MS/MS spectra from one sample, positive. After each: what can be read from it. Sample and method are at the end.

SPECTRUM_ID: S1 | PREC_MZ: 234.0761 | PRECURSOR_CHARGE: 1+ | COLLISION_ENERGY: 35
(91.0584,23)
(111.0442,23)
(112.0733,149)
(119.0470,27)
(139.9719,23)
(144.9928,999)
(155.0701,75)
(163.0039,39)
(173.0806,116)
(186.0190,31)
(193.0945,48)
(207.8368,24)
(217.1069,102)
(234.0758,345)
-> Tentatively C[N+](C)(CCO)CCCS(=O)(=O)[O-] (C7H17NO4S, [M+Na]+). RT 1513 s.
Possible structures for C7H17NO4S [M+Na]+ (probability): C[N+](C)(CCO)CCCS(=O)(=O)[O-]: 58%; something else: 42%

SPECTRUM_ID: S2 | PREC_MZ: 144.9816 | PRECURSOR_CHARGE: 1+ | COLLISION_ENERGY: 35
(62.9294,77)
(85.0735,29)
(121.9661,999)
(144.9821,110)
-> Reads as inorganic or metal-containing ion. This scan alone may not settle the call. RT 1513 s.

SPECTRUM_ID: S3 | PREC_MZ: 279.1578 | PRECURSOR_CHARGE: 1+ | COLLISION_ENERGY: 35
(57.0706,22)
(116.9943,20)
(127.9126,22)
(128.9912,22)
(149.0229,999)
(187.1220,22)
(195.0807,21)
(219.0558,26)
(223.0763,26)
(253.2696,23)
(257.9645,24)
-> Composition C16H23O4+; not identified further. This scan alone may not settle the call. RT 1513 s.
Possible structures for C16H22O4 [M+H]+ (probability): Dibutyl phthalate, CCCCOC(=O)c1ccccc1C(=O)OCCCC: 27%; Diisobutyl phthalate, CC(C)COC(=O)c1ccccc1C(=O)OCC(C)C: 7%; MEHP, CCCCC(CC)COC(=O)c1ccccc1C(=O)O: 3%; something else: 63%

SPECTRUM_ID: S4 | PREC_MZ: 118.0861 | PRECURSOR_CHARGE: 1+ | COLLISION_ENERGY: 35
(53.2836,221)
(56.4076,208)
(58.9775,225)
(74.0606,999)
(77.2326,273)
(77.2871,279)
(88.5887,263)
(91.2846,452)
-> Composition C5H12NO2+; not identified further. This scan alone may not settle the call. Some main peaks are unassigned, so the spectrum may be mixed. RT 1516 s.

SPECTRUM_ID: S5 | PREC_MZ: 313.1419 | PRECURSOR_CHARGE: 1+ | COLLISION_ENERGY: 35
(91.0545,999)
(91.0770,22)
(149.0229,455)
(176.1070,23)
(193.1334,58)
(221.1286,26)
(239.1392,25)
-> Likely Benzyl butyl phthalate, CCCCOC(=O)c1ccccc1C(=O)OCc1ccccc1 or a close isomer (C19H20O4, [M+H]+). RT 1516 s.
Possible structures for C19H20O4 [M+H]+ (probability): Benzyl butyl phthalate, CCCCOC(=O)c1ccccc1C(=O)OCc1ccccc1: 86%; something else: 14%

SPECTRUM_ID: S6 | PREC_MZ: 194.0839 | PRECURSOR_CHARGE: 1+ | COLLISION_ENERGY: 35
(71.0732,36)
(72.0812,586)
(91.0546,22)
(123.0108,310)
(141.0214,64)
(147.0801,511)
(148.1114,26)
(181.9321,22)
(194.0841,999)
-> C7H16NO3S+; most likely C7H17NO4S as [M+H-H2O]+. No structure assigned. This scan alone may not settle the call. RT 1520 s.
Possible structures for C7H17NO4S [M+H-H2O]+ (probability): 3-[2-hydroxypropyl(methyl)amino]propane-1-sulfonic acid, CC(O)CN(C)CCCS(=O)(=O)O: 32%; something else: 68%

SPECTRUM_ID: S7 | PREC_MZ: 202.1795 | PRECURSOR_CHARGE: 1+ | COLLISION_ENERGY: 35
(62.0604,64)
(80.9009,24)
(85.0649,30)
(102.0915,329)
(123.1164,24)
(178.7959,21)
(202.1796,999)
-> Likely 4-Hydroxy-1-(2-hydroxyethyl)-2,2,6,6-tetramethylpiperidine, CC1(C)CC(O)CC(C)(C)N1CCO (C11H23NO2, [M+H]+). RT 1520 s.
Possible structures for C11H23NO2 [M+H]+ (probability): 4-Hydroxy-1-(2-hydroxyethyl)-2,2,6,6-tetramethylpiperidine, CC1(C)CC(O)CC(C)(C)N1CCO: 78%; 1-(2-hydroxyethyl)-2,2,5,6-tetramethylpiperidin-4-ol, CC1C(O)CC(C)(C)N(CCO)C1C: 4%; 1-(2-hydroxyethyl)-2,2,5,5-tetramethylpiperidin-4-ol, CC1(C)CN(CCO)C(C)(C)CC1O: 4%; something else: 14%

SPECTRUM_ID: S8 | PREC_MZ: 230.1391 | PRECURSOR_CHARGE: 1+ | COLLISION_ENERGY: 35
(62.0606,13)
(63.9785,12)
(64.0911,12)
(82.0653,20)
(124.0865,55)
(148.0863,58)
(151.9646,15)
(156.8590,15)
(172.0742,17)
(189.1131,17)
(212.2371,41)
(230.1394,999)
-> Composition C12H16N5+; not identified further. Class: Diazines. This scan alone may not settle the call. RT 1520 s.

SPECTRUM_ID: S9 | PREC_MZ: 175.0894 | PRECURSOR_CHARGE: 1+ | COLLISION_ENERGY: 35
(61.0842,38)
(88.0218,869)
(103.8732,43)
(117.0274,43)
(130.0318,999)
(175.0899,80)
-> Mass differences fit C2H7N to 130.0318. C7H15N2OS+; most likely C7H14N2OS as [M+H]+. No structure assigned. RT 1524 s.

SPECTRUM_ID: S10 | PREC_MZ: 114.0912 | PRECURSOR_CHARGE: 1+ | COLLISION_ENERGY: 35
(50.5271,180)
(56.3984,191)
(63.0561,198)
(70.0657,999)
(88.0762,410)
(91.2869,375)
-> Composition C6H12NO+; not identified further. RT 1527 s.
Possible structures for C6H11NO [M+H]+ (probability): 2,4,5-trimethyl-2,5-dihydro-1,3-oxazole, CC1=NC(C)OC1C: 14%; something else: 86%

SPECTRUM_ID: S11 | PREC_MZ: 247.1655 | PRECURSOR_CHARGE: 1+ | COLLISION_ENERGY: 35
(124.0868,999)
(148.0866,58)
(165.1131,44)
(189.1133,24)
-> Tentative composition C12H19N6+. RT 1527 s.

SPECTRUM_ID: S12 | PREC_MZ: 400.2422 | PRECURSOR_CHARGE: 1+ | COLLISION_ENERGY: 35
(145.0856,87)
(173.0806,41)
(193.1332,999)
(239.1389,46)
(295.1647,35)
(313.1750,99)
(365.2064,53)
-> Formula candidates: C19H34N3O6+ 0.60. The first would be C19H33N3O6 as [M+H]+. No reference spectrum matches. RT 1531 s.

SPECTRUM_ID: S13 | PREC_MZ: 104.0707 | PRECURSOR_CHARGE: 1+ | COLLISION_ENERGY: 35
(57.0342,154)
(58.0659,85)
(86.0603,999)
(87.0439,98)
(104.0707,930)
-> Mass differences fit H2O to 86.0603. Tentatively 3-aminoisobutanoic acid, CC(CN)C(=O)O (C4H9NO2, [M+H]+). RT 1531 s.
Possible structures for C4H9NO2 [M+H]+ (probability): 3-aminoisobutanoic acid, CC(CN)C(=O)O: 62%; something else: 38%

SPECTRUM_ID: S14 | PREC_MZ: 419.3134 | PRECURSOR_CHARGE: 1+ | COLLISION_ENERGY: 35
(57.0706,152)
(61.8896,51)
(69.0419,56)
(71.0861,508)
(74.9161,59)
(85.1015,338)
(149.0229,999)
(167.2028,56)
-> Small ions: 85.1015 C6H13+, 71.0861 C5H11+, 57.0706 C4H9+. Formula candidates: C26H43O4+ 0.89. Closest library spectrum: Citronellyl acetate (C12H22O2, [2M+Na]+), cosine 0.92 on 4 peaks; too weak to name it. RT 1534 s.

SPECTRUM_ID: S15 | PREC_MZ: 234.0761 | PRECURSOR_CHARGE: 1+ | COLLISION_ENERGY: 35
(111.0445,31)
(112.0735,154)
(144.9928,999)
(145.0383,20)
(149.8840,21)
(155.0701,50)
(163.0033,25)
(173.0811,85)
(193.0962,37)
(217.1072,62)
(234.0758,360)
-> Tentatively C[N+](C)(CCO)CCCS(=O)(=O)[O-] (C7H17NO4S, [M+Na]+). Class: Organic sulfonic acids and derivatives. RT 1537 s.
Possible structures for C7H17NO4S [M+Na]+ (probability): C[N+](C)(CCO)CCCS(=O)(=O)[O-]: 59%; something else: 41%

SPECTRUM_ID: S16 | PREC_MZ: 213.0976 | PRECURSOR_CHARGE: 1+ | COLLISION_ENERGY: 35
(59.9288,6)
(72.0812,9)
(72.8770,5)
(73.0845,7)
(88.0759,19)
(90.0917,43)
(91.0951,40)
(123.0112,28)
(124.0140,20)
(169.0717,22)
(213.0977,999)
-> Composition C7H18NO4S+; not identified further. What was isolated is the M+1 isotope of that ion. RT 1538 s.

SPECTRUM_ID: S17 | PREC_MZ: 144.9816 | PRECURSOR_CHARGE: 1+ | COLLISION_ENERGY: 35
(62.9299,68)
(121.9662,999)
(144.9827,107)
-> Reads as inorganic or metal-containing ion. This scan alone may not settle the call. RT 1538 s.

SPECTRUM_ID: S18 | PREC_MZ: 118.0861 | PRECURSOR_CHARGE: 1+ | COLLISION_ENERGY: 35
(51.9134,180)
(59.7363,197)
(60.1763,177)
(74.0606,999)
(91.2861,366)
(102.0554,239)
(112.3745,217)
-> Composition C5H12NO2+; not identified further. RT 1541 s.

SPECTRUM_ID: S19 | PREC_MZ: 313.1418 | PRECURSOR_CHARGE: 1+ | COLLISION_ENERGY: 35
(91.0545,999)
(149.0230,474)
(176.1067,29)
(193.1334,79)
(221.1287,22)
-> Likely Benzyl butyl phthalate, CCCCOC(=O)c1ccccc1C(=O)OCc1ccccc1 or a close isomer (C19H20O4, [M+H]+). RT 1542 s.
Possible structures for C19H20O4 [M+H]+ (probability): Benzyl butyl phthalate, CCCCOC(=O)c1ccccc1C(=O)OCc1ccccc1: 86%; something else: 14%

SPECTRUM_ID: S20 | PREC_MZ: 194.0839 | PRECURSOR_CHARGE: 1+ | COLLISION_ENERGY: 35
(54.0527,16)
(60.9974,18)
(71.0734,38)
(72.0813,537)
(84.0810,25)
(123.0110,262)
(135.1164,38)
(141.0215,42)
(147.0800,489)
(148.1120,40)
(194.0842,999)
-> C7H16NO3S+; most likely C7H17NO4S as [M+H-H2O]+. No structure assigned. This scan alone may not settle the call. RT 1545 s.
Possible structures for C7H17NO4S [M+H-H2O]+ (probability): 3-[2-hydroxypropyl(methyl)amino]propane-1-sulfonic acid, CC(O)CN(C)CCCS(=O)(=O)O: 32%; something else: 68%

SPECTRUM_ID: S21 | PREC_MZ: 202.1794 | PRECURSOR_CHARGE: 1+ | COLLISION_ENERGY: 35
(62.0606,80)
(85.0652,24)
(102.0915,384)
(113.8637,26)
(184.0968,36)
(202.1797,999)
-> Tentatively 4-Hydroxy-1-(2-hydroxyethyl)-2,2,6,6-tetramethylpiperidine, CC1(C)CC(O)CC(C)(C)N1CCO (C11H23NO2, [M+H]+). RT 1545 s.
Possible structures for C11H23NO2 [M+H]+ (probability): 4-Hydroxy-1-(2-hydroxyethyl)-2,2,6,6-tetramethylpiperidine, CC1(C)CC(O)CC(C)(C)N1CCO: 65%; something else: 35%

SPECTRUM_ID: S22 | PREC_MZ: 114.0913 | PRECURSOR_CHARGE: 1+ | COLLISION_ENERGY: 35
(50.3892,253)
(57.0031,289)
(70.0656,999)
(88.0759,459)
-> Composition C6H12NO+; not identified further. RT 1552 s.
Possible structures for C6H11NO [M+H]+ (probability): 2,4,5-trimethyl-2,5-dihydro-1,3-oxazole, CC1=NC(C)OC1C: 16%; something else: 84%

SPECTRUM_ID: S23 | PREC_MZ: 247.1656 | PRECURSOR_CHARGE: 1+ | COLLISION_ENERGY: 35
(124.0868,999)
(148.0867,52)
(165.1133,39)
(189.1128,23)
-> Tentative composition C12H19N6+. RT 1552 s.

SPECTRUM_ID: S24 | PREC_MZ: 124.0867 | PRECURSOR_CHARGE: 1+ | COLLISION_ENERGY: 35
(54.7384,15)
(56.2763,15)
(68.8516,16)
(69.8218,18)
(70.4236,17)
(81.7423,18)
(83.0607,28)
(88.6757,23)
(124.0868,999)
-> Composition C6H10N3+; not identified further. This scan alone may not settle the call. RT 1552 s.

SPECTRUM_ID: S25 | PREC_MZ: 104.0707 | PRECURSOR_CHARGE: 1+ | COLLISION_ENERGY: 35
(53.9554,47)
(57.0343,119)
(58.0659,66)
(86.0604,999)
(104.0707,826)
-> Mass differences fit H2O to 86.0604. Tentatively 3-aminoisobutanoic acid, CC(CN)C(=O)O (C4H9NO2, [M+H]+). RT 1555 s.
Possible structures for C4H9NO2 [M+H]+ (probability): 3-aminoisobutanoic acid, CC(CN)C(=O)O: 62%; something else: 38%

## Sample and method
Organism or sample type: Mus musculus
Instrument: Thermo Q Exactive Orbitrap
Sample metadata: time: embryonic day 18; health: normal pregnancy (euglycemic); treatment: 13C-glucose infusion of dam for 3 hours; material: fetal brain; genotype: wild type dam
Title: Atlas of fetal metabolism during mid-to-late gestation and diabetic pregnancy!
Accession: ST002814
